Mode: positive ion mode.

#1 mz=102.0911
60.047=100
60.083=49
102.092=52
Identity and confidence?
Tentative composition C5H12NO+. Eluted at 465 s.

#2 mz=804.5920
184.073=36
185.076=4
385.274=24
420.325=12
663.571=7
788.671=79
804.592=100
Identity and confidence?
The ion is C47H83NO7P+. Eluted at 468 s.

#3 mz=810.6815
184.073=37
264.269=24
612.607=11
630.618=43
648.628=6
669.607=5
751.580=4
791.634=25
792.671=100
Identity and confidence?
Mass differences fit H2O to 792.671, C6H12O6 to 630.618. No confident formula. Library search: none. Eluted at 479 s.

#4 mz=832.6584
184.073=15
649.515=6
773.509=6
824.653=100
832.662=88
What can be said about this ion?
Tentative composition C50H91NO6P+. This ion alone may not settle the call. Eluted at 481 s.

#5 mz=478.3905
88.112=14 [C5H14N+]
149.023=100 [C8H5O3+]
167.034=9 [C8H7O4+]
209.084=4
279.158=6 [C16H23O4+ loss of C13H29N]
383.330=5 [C27H43O+ loss of C2H9NO3]
391.284=19 [C24H39O4+ loss of C5H13N]
478.393=4 [C29H52NO4+ precursor]
Which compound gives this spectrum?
Tentative composition C29H52NO4+. Confidence 0.83. Eluted at 483 s.

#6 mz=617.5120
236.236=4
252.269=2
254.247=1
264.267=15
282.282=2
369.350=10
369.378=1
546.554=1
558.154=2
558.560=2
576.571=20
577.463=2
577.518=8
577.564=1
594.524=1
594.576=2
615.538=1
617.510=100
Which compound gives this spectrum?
Tentative composition C37H70NaO5+. Eluted at 483 s.

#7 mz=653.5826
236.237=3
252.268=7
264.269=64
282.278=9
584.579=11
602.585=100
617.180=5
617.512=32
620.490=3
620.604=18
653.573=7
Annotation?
Tentative composition C39H77N2O5+. A better scan would help confirm this. Much of the strong signal is not assigned to this ion. Eluted at 483 s.

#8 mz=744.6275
184.074=36 [C5H15NO4P+]
252.267=5
264.268=38 [C18H34N+]
282.277=8 [C18H36NO+]
376.215=4
576.583=6
584.579=14 [C40H74NO+ loss of C3H13O5P]
602.586=100 [C40H76NO2+ loss of C3H11O4P]
617.512=38
620.595=13 [C40H78NO3+ loss of C3H9O3P]
620.616=4
653.579=9
653.626=20
744.624=86 [C43H87NO6P+ precursor]
Best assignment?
A weak lead: CerP 43:1;O2, C43H86NO6P, [M+H]+. Confidence 0.58. Eluted at 483 s.

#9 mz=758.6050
184.073=58 [C5H15NO4P+]
602.587=7 [C40H76NO2+ loss of C3H9O5P]
617.587=100 [C41H77O3+ loss of C2H8NO4P]
744.562=19
744.625=12
What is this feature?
Tentative composition C43H85NO7P+. Class: Glycerophospholipids. Confidence 0.63. Eluted at 484 s.

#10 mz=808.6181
184.072=37 [C5H15NO4P+]
388.293=6
617.594=4
625.520=9
655.599=17 [C44H79O3+ loss of C3H8NO4P]
667.600=37 [C45H79O3+ loss of C2H8NO4P]
749.511=11
758.562=5
790.630=100
796.616=45
What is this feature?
Tentative composition C47H87NO7P+. A better scan would help confirm this. Confidence 0.77. Eluted at 484 s.

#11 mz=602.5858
151.095=14
236.236=4 [C16H30N+]
252.274=3
262.249=3
264.269=35 [C18H34N+]
282.284=4
347.318=2
546.387=3
546.543=23
546.566=5
584.573=15 [C40H74NO+ loss of H2O]
602.582=100 [C40H76NO2+ precursor]
What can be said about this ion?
Tentative composition C40H76NO2+. Confidence 0.80. Eluted at 485 s.

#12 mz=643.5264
339.289=27 [C21H39O3+]
603.535=29
621.545=2
638.571=7
643.528=100 [C39H72NaO5+ precursor]
Identity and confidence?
Tentative composition C39H72NaO5+. Eluted at 485 s.

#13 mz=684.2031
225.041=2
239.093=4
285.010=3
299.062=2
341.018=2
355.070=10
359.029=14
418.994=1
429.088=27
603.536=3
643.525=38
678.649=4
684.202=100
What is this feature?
Reads as siloxane background ion. Confidence 0.95. Eluted at 486 s.

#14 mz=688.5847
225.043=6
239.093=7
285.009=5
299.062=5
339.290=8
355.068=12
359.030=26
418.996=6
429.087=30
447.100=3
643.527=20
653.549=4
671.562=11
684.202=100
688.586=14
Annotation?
Reads as siloxane background ion. Confidence 0.95. Eluted at 486 s.

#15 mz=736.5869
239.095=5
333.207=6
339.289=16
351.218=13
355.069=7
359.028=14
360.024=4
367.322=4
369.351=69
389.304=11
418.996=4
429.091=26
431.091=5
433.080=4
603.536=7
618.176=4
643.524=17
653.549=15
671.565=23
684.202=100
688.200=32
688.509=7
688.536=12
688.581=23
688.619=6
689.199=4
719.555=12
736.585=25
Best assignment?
Tentative composition C47H78NO5+. Eluted at 486 s.

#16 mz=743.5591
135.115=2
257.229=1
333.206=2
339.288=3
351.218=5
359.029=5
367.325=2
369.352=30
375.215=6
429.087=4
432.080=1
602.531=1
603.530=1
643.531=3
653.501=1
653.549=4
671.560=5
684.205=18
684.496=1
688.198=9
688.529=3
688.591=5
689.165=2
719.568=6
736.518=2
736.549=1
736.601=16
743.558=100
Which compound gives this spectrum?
Tentative composition C47H76NaO5+. This ion alone may not settle the call. Eluted at 486 s.

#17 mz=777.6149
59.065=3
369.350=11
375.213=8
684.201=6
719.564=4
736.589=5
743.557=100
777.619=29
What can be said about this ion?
Tentative composition C49H81N2O5+. This ion alone may not settle the call. Much of the strong signal is not assigned to this ion. Eluted at 486 s.

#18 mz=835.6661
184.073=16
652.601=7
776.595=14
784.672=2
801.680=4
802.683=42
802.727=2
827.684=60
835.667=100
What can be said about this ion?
The ion is C47H93N2NaO6P+. Eluted at 487 s.

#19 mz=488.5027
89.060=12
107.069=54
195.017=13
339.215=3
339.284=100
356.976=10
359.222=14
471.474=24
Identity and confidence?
The ion is C30H66NO3+. A better scan would help confirm this. Much of the strong signal is not assigned to this ion. Eluted at 488 s.

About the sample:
Sample origin: Mus musculus
Preparation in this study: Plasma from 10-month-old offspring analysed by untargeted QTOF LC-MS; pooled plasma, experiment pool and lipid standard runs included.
Time: 10 months
Material: plasma
Treatment: maternal Western diet plus BPA
Title: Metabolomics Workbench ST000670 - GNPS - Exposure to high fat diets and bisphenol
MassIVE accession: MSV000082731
